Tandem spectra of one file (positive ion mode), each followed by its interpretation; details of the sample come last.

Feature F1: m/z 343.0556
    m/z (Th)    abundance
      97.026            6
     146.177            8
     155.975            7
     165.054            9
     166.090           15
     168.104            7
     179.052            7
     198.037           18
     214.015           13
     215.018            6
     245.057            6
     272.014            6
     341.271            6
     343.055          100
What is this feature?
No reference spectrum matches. Formula: undetermined. Mass differences fit C5H7NO3 to 214.015. RT = 25 s

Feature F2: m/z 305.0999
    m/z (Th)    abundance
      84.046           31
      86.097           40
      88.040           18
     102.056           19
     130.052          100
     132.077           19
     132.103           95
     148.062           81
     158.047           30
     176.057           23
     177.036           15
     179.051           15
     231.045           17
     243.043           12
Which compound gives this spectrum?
Likely spaglumic acid, CC(=O)NC(CC(=O)O)C(=O)NC(CCC(=O)O)C(=O)O or a close isomer (C11H16N2O8, [M+H]+). Estimated probability 0.71. RT = 26 s.
Fragment ions: 176.057 C6H10NO5+; 148.062 C5H10NO4+; 132.103 C6H14NO2+; 130.052 C5H8NO3+; 102.056 C4H8NO2+; 88.040 C3H6NO2+; 86.097 C5H12N+
Candidates for C11H16N2O8 [M+H]+, with the chance of each: 0.22 spaglumic acid, CC(=O)NC(CC(=O)O)C(=O)NC(CCC(=O)O)C(=O)O; 0.13 CC(=O)NC(CC(=O)NC(CCC(=O)O)C(=O)O)C(=O)O; 0.04 CC(=O)OC(=O)C(N)CCC(=O)OC(=O)C(N)CC(=O)O; 0.61 something else

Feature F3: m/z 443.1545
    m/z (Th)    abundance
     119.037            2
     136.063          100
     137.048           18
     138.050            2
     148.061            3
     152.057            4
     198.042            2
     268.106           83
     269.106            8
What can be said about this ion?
Best ion formula, uncertain: C18H28NaO11+. Another ion of the same compound would help confirm this. Some main peaks are unassigned, so the spectrum may be mixed. RT = 26 s

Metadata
Organism: Mus musculus
Acquired on: maXis
Run details: treatment: poly I:C, Streptococcus; material: brain
Dataset: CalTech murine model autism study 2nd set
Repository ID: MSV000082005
